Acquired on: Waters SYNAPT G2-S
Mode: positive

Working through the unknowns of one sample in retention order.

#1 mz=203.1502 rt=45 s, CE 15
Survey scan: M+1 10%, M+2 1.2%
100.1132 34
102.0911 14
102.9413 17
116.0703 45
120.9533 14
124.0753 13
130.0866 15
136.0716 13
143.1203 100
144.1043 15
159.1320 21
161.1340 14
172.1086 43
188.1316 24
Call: Losses from the precursor: CH5N to 172.1086. Low-mass fragments fit 116.0703 C5H10NO2+, 100.1132 C6H14N+.

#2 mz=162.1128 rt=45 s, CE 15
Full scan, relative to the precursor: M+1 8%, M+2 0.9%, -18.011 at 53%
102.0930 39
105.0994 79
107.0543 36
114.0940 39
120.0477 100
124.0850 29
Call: The ion is C7H16NO3+. This scan alone may not settle the call. Much of the strong signal is not assigned to this ion.

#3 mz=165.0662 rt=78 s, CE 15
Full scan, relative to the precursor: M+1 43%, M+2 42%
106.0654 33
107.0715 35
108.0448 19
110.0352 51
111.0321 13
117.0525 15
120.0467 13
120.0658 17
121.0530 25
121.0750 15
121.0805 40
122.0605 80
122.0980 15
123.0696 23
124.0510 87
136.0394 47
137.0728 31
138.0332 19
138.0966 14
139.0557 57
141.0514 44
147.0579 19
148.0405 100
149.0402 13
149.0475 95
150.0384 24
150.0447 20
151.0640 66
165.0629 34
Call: Losses from the precursor: NH3 to 148.0405, HNCO to 122.0605. Low-mass fragments fit 106.0654 C7H8N+.

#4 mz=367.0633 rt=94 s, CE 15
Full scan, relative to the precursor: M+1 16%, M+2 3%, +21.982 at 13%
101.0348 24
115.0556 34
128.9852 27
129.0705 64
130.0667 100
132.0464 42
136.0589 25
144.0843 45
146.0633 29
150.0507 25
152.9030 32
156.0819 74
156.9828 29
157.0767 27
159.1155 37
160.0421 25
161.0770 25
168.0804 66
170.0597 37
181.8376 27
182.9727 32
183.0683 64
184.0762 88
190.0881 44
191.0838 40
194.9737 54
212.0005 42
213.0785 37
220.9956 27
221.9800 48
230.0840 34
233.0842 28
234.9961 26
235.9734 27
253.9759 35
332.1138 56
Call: Low-mass fragments fit 156.0819 C11H10N+, 129.0705 C10H9+.

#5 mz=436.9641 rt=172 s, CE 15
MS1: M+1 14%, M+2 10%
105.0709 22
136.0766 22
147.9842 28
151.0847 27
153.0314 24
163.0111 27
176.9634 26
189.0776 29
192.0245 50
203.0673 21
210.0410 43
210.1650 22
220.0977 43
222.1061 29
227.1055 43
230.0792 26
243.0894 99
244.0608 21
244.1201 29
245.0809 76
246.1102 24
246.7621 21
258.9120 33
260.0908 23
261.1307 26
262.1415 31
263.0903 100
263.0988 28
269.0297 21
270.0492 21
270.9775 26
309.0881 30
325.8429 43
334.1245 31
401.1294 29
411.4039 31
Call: Low-mass fragments fit 136.0766 C8H10NO+, 105.0709 C8H9+.

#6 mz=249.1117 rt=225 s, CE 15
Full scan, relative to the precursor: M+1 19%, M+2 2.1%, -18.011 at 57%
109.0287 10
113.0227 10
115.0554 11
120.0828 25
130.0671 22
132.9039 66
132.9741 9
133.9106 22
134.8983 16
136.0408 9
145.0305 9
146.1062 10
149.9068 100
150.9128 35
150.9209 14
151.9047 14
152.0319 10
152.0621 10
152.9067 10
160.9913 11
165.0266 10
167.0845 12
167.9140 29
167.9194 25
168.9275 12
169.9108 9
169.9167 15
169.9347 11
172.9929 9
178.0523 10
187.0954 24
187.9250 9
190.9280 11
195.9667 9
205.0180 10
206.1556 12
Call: The ion is C14H17O4+. Another ion of the same compound would help confirm this. Much of the strong signal is not assigned to this ion.

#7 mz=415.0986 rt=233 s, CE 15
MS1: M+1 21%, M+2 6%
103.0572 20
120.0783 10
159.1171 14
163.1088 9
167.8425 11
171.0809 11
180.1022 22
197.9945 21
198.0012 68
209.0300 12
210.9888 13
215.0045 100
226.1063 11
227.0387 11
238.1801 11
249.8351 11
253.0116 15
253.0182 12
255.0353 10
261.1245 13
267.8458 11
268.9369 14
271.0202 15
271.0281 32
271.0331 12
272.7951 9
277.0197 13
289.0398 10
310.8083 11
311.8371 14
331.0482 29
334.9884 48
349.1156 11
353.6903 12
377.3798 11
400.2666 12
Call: Tentative formulas, best first: C16H19N2O11+ 0.12. Low-mass fragments fit 159.1171 C12H15+.

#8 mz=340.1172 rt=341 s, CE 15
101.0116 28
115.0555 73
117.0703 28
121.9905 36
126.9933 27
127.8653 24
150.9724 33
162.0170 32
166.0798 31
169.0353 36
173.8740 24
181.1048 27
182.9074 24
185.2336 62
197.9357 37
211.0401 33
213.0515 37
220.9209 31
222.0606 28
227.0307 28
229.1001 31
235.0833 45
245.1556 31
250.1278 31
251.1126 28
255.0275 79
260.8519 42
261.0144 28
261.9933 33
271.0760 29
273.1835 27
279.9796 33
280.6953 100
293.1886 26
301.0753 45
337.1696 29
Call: Low-mass fragments fit 117.0703 C9H9+, 115.0555 C9H7+. The spectrum may be mixed.

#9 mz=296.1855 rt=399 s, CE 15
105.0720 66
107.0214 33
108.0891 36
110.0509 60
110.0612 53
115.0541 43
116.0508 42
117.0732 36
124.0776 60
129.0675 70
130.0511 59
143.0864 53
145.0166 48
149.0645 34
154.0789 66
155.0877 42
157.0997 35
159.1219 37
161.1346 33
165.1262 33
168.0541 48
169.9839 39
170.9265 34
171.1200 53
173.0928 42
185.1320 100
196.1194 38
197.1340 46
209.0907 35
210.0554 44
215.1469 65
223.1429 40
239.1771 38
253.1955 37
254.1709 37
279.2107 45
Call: Ion formula probably C16H26NO4+. Much of the strong signal is not assigned to this ion. The spectrum may be mixed.

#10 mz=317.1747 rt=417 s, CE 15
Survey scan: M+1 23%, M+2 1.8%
105.0692 43 C8H9+
109.1012 26 C8H13+
115.0531 23 C9H7+
119.0818 10
119.0896 13
123.0824 22
131.0861 16 C10H11+
133.0641 25 C9H9O+
133.1038 23
134.0717 12
135.0785 10
143.0850 10 C11H11+
156.1714 11
159.1165 15 C12H15+
161.0603 18 C10H9O2+
162.0681 22
162.0983 12
165.0703 11 C13H9+
174.1032 10
175.1099 11
176.1176 13
179.0706 100 C10H11O3+
179.0751 38
180.0728 24
184.8902 10
186.0576 10
189.1652 15 C14H21+
207.1357 10
211.1492 17 C16H19+
218.9180 10
219.1033 55 C13H15O3+ loss of C6H10O
277.1365 19
279.1210 10
300.1702 13
300.2299 15
317.1750 53 C19H25O4+ (precursor)
Call: Ion formula probably C19H25O4+. Confidence 0.63.

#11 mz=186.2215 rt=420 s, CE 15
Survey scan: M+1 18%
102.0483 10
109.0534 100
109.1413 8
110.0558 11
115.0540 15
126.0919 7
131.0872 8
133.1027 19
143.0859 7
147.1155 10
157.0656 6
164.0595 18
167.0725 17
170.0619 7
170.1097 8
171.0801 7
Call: Ion formula probably C12H28N+. Much of the strong signal is not assigned to this ion.

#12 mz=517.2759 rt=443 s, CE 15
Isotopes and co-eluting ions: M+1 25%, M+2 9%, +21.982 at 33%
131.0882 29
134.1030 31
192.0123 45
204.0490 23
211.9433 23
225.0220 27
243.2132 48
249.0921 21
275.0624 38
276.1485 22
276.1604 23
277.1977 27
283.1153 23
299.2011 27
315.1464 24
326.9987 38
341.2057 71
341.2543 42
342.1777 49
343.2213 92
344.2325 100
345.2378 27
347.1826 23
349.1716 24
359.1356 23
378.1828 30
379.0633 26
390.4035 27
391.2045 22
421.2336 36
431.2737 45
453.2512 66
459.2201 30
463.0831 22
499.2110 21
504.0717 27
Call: Losses from the precursor: C3H2O3 to 431.2737.

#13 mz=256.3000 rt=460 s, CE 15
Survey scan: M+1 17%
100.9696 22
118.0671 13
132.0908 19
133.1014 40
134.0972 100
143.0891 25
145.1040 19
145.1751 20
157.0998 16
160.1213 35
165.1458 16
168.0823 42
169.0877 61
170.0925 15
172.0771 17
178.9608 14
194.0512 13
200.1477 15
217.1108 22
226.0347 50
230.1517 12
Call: Ion formula probably C17H38N+. Much of the strong signal is not assigned to this ion.

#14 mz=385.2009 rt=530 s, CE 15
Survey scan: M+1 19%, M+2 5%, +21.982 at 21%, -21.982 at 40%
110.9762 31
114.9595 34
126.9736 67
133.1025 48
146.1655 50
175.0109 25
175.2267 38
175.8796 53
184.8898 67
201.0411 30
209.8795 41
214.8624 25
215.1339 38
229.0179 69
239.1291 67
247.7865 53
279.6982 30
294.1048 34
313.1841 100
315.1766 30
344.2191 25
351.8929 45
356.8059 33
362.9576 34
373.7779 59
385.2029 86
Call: Low-mass fragments fit 146.1655 C7H20N3+, 133.1025 C10H13+.

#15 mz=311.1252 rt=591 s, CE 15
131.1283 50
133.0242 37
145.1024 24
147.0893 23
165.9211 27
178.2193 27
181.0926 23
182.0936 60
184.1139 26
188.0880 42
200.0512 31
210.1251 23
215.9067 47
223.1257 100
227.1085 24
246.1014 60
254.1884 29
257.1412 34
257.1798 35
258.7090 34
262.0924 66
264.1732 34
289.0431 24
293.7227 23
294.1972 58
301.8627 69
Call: Low-mass fragments fit 145.1024 C11H13+, 131.1283 C5H15N4+. The spectrum may be mixed.

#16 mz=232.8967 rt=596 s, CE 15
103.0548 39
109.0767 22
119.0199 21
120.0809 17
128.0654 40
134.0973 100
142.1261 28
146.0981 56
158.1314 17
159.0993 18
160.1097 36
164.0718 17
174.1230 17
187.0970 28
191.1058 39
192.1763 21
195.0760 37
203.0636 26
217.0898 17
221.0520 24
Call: No annotation. The spectrum may be mixed.
